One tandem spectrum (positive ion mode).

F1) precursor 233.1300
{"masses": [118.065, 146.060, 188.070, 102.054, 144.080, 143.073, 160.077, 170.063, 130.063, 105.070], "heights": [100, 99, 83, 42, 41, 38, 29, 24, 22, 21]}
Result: Tentative composition C13H17N2O2+. A better scan would help confirm this. RT 1.5 min.

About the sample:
Organisms in the study include: Homo sapiens, Rattus norvegicus
Mass spectrometer: maXis
Preparation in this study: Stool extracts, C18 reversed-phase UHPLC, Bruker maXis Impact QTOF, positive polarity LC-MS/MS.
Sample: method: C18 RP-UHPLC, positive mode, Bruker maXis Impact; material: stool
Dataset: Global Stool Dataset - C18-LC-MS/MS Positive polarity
Keywords: Stool
MassIVE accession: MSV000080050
